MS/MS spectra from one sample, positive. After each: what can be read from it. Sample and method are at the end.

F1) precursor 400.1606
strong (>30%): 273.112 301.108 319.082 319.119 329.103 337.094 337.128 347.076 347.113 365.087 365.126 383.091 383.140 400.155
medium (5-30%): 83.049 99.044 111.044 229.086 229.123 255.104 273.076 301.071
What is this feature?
Likely formula C18H22O9 ([M+NH4]+, ion C18H26NO9+). Retention 44 s.
Fragment ions: m/z 83.049 C5H7O+; m/z 99.044 C5H7O2+; m/z 111.044 C6H7O2+; m/z 229.123 C15H17O2+; m/z 273.076 C15H13O5+; m/z 273.112 C16H17O4+; m/z 301.071 C16H13O6+ (loss of C2H13NO3); m/z 301.108 C17H17O5+ (loss of CH9NO4); m/z 319.082 C16H15O7+ (loss of C2H11NO2); m/z 319.119 C17H19O6+ (loss of CH7NO3); m/z 329.103 C18H17O6+ (loss of H9NO3); m/z 347.113 C18H19O7+ (loss of 2 H2O + NH3)

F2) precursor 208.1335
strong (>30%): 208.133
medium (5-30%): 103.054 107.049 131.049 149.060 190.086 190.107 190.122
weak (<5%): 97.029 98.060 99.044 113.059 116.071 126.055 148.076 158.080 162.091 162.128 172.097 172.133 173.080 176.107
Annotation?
Ion formula C12H18NO2+; adduct and structure open. A better scan would help confirm this. Retention 45 s.
Fragment ions: m/z 97.029 C5H5O2+; m/z 98.060 C5H8NO+; m/z 99.044 C5H7O2+; m/z 103.054 C8H7+; m/z 107.049 C7H7O+; m/z 113.059 C6H9O2+ (loss of C6H9N); m/z 116.071 C5H10NO2+ (loss of C7H8); m/z 126.055 C6H8NO2+ (loss of C6H10); m/z 131.049 C9H7O+ (loss of C3H11NO); m/z 148.076 C9H10NO+ (loss of C3H8O); m/z 149.060 C9H9O2+ (loss of C3H9N); m/z 162.091 C10H12NO+ (loss of C2H6O); m/z 162.128 C11H16N+ (loss of CH2O2); m/z 176.107 C11H14NO+ (loss of CH4O); m/z 190.122 C12H16NO+ (loss of H2O); m/z 208.133 C12H18NO2+ (precursor)

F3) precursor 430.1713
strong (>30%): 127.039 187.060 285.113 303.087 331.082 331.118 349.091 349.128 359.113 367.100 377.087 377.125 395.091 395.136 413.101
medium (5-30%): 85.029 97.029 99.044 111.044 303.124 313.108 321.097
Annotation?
Likely formula C19H24O10 ([M+NH4]+, ion C19H28NO10+). Retention 46 s.
Fragment ions: m/z 85.029 C4H5O2+; m/z 97.029 C5H5O2+; m/z 99.044 C5H7O2+; m/z 111.044 C6H7O2+; m/z 127.039 C6H7O3+; m/z 187.060 C8H11O5+; m/z 285.113 C17H17O4+; m/z 303.087 C16H15O6+; m/z 303.124 C17H19O5+; m/z 313.108 C18H17O5+; m/z 321.097 C16H17O7+; m/z 331.082 C17H15O7+ (loss of C2H13NO3); m/z 331.118 C18H19O6+ (loss of CH9NO4); m/z 349.091 C17H17O8+ (loss of C2H11NO2); m/z 349.128 C18H21O7+ (loss of CH7NO3); m/z 359.113 C19H19O7+ (loss of H9NO3)

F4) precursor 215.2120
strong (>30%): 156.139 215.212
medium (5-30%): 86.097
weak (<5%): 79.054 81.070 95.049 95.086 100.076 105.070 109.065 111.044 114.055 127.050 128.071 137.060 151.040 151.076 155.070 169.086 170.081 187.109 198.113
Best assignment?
Likely formula C12H26N2O ([M+H]+, ion C12H27N2O+). Retention 99 s.
Fragment ions: m/z 81.070 C6H9+; m/z 86.097 C5H12N+; m/z 95.049 C6H7O+; m/z 95.086 C7H11+; m/z 100.076 C5H10NO+; m/z 105.070 C8H9+; m/z 109.065 C7H9O+; m/z 156.139 C9H18NO+ (loss of C3H9N); m/z 215.212 C12H27N2O+ (precursor)

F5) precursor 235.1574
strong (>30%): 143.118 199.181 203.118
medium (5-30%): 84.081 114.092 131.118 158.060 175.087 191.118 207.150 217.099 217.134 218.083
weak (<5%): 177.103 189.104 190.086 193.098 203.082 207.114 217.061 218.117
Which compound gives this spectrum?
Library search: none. No formula scored well. Losses from the precursor: HCl to 199.181. Low-mass fragments fit 143.118 C7H15N2O+, 131.118 C6H15N2O+, 114.092 C6H12NO+, 84.081 C5H10N+. Often a marker: 84.081 (lysine or pipecolate immonium); isomers are possible. Retention 171 s.

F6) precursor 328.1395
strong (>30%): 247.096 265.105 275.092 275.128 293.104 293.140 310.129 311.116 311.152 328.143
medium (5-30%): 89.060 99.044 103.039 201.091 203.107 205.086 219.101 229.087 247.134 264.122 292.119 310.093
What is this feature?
Ion formula C15H22NO7+; adduct and structure open. Retention 179 s.
Fragment ions: m/z 89.060 C4H9O2+; m/z 99.044 C5H7O2+; m/z 103.039 C4H7O3+; m/z 201.091 C13H13O2+; m/z 203.107 C13H15O2+; m/z 205.086 C12H13O3+; m/z 219.101 C13H15O3+; m/z 229.087 C14H13O3+ (loss of CH9NO4); m/z 247.096 C14H15O4+ (loss of CH7NO3); m/z 275.092 C15H15O5+ (loss of 2 H2O + NH3); m/z 292.119 C15H18NO5+ (loss of 2 H2O); m/z 310.129 C15H20NO6+ (loss of H2O); m/z 328.143 C15H22NO7+ (precursor)

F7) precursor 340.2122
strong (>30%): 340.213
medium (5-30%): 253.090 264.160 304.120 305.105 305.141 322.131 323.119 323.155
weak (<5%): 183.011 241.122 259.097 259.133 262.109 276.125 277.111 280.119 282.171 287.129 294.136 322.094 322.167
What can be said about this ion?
Ion formula probably C18H30NO5+. The call may need more than this one scan. Retention 195 s.

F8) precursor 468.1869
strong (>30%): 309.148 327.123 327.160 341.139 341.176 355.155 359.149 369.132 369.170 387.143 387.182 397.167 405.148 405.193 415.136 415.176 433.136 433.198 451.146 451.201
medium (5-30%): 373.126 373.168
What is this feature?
Ion formula probably C22H30NO10+. Retention 325 s.
Fragment ions: m/z 309.148 C20H21O3+; m/z 327.123 C19H19O5+; m/z 327.160 C20H23O4+; m/z 341.139 C20H21O5+; m/z 341.176 C21H25O4+; m/z 355.155 C21H23O5+; m/z 359.149 C20H23O6+; m/z 387.143 C21H23O7+ (loss of CH7NO3)

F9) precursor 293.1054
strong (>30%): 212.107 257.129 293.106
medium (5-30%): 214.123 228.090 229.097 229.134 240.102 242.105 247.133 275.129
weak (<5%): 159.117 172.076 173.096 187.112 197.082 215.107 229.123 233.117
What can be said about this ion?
Likely formula C15H17ClN2O2 ([M+H]+, ion C15H18ClN2O2+). Retention 351 s.
Fragment ions: m/z 187.112 C13H15O+; m/z 212.107 C14H14NO+ (loss of CH4ClNO); m/z 214.123 C14H16NO+ (loss of CH2ClNO); m/z 229.097 C13H13N2O2+ (loss of C2H5Cl); m/z 229.134 C14H17N2O+ (loss of CHClO); m/z 257.129 C15H17N2O2+ (loss of HCl); m/z 293.106 C15H18ClN2O2+ (precursor)

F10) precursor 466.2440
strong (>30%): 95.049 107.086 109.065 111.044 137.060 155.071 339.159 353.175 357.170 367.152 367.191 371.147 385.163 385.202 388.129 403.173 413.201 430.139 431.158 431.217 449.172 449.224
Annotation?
Likely formula C24H32O8 ([M+NH4]+, ion C24H36NO8+). Retention 400 s.
Fragment ions: m/z 95.049 C6H7O+; m/z 107.086 C8H11+; m/z 109.065 C7H9O+; m/z 111.044 C6H7O2+; m/z 137.060 C8H9O2+; m/z 155.071 C8H11O3+; m/z 339.159 C21H23O4+; m/z 353.175 C22H25O4+; m/z 357.170 C21H25O5+; m/z 367.191 C23H27O4+ (loss of CH9NO4); m/z 385.202 C23H29O5+ (loss of CH7NO3)

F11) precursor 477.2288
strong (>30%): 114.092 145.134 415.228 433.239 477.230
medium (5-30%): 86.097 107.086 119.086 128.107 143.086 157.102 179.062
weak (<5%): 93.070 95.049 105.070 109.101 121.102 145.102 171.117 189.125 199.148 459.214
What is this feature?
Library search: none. Ranked ion formulas (unconfirmed): C17H37N2O13+ 0.30. Losses from the precursor: CO2 to 433.239. Low-mass fragments fit 157.102 C12H13+, 145.134 C7H17N2O+, 143.086 C11H11+, 128.107 C7H14NO+, 119.086 C9H11+, 114.092 C6H12NO+, 107.086 C8H11+, 86.097 C5H12N+. Often a marker: 86.097 (leucine or isoleucine immonium); isomers are possible. Retention 410 s.

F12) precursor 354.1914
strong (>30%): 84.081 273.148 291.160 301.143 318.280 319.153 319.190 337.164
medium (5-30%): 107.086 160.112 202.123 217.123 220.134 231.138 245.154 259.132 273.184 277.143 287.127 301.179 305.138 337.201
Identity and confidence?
Ion formula C18H28NO6+; adduct and structure open. Retention 442 s.
Fragment ions: m/z 107.086 C8H11+; m/z 160.112 C11H14N+; m/z 202.123 C13H16NO+; m/z 217.123 C14H17O2+; m/z 220.134 C13H18NO2+; m/z 231.138 C15H19O2+; m/z 245.154 C16H21O2+; m/z 259.132 C16H19O3+ (loss of C2H9NO3); m/z 273.148 C17H21O3+ (loss of CH7NO3); m/z 277.143 C16H21O4+ (loss of C2H7NO2); m/z 291.160 C17H23O4+ (loss of CH5NO2)

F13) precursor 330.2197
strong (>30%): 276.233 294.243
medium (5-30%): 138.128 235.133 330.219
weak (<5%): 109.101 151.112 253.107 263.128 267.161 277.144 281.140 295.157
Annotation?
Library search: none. No formula scored well. Losses from the precursor: HCl to 294.243. Low-mass fragments fit 138.128 C9H16N+. Retention 460 s.

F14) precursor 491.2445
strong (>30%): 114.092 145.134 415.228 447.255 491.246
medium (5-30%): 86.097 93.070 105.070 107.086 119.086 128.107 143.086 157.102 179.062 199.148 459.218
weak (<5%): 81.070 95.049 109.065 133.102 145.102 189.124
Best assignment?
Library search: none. No formula scored well. Losses from the precursor: CO2 to 447.255. Low-mass fragments fit 157.102 C12H13+, 145.134 C7H17N2O+, 143.086 C11H11+, 128.107 C7H14NO+, 119.086 C9H11+, 114.092 C6H12NO+, 107.086 C8H11+, 105.070 C8H9+, 93.070 C7H9+, 86.097 C5H12N+. Often a marker: 86.097 (leucine or isoleucine immonium); isomers are possible. Retention 464 s.

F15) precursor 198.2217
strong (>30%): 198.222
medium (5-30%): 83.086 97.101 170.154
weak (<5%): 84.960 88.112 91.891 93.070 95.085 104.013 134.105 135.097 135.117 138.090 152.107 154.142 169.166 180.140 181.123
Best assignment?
Ion formula C13H28N+; adduct and structure open. Retention 479 s.

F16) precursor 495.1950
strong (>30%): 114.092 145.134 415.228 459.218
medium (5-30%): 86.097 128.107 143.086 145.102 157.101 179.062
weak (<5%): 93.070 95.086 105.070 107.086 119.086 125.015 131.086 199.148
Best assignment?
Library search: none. No formula scored well. Losses from the precursor: HCl to 459.218, HPO3 to 415.228. Low-mass fragments fit 157.101 C12H13+, 145.134 C7H17N2O+, 143.086 C11H11+, 128.107 C7H14NO+, 114.092 C6H12NO+, 86.097 C5H12N+. Often a marker: 86.097 (leucine or isoleucine immonium); isomers are possible. Retention 515 s.

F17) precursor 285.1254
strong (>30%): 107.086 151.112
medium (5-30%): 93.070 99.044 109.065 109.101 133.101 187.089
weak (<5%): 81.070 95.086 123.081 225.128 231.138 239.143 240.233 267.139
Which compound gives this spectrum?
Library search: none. Ranked ion formulas (unconfirmed): C14H22O4P+ 0.86. If right, neutral C14H21O4P, [M+H]+. Under C14H22O4P+: fragment formulas: 151.112 C10H15O+, 109.101 C8H13+, 109.065 C7H9O+, 107.086 C8H11+, 93.070 C7H9+. Retention 518 s.

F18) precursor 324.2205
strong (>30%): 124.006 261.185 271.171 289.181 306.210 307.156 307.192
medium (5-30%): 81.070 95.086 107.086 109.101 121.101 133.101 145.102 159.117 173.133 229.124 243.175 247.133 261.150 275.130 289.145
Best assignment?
Ion formula C15H34NO4S+; adduct and structure open. A better scan would help confirm this. Retention 523 s.

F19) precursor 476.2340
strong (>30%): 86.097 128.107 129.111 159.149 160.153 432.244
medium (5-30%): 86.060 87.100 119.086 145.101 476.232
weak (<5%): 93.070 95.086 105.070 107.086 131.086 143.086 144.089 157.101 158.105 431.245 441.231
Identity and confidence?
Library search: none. Ranked ion formulas (unconfirmed): C31H30N3O2+ 0.12. Losses from the precursor: CO2 to 432.244. Low-mass fragments fit 159.149 C8H19N2O+, 128.107 C7H14NO+, 119.086 C9H11+, 86.097 C5H12N+, 86.060 C4H8NO+. Often a marker: 86.097 (leucine or isoleucine immonium); isomers are possible. Retention 527 s.

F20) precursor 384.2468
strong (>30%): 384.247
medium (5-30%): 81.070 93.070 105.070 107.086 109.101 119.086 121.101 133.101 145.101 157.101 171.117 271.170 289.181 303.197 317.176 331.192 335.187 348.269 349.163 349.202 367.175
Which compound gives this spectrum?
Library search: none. No formula scored well. Losses from the precursor: HCl to 348.269. Low-mass fragments fit 171.117 C13H15+, 157.101 C12H13+, 121.101 C9H13+, 119.086 C9H11+, 109.101 C8H13+, 107.086 C8H11+, 105.070 C8H9+, 93.070 C7H9+, 81.070 C6H9+. Retention 542 s.

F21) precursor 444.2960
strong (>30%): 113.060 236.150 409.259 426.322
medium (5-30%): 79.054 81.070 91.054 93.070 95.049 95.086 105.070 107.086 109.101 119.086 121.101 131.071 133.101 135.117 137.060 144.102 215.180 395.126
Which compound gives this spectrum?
Ion formula probably C23H42NO7+. Retention 566 s.
Fragment ions: m/z 79.054 C6H7+; m/z 81.070 C6H9+; m/z 91.054 C7H7+; m/z 93.070 C7H9+; m/z 95.049 C6H7O+; m/z 95.086 C7H11+; m/z 105.070 C8H9+; m/z 107.086 C8H11+; m/z 109.101 C8H13+; m/z 113.060 C6H9O2+; m/z 119.086 C9H11+; m/z 121.101 C9H13+; m/z 131.071 C6H11O3+; m/z 135.117 C10H15+; m/z 137.060 C8H9O2+; m/z 215.180 C16H23+; m/z 236.150 C10H22NO5+; m/z 409.259 C23H37O6+ (loss of H2O + NH3)

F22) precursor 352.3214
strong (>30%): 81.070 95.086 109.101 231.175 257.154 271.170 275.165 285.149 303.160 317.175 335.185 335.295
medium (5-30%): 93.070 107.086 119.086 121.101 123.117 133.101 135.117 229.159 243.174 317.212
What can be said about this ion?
Likely formula C22H38O2 ([M+NH4]+, ion C22H42NO2+). Some main peaks are unassigned, so the spectrum may be mixed. Retention 586 s.

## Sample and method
Source given for the study: Ocean Environmental Samples
MS platform: Q Exactive
Method: Q Exactive
Data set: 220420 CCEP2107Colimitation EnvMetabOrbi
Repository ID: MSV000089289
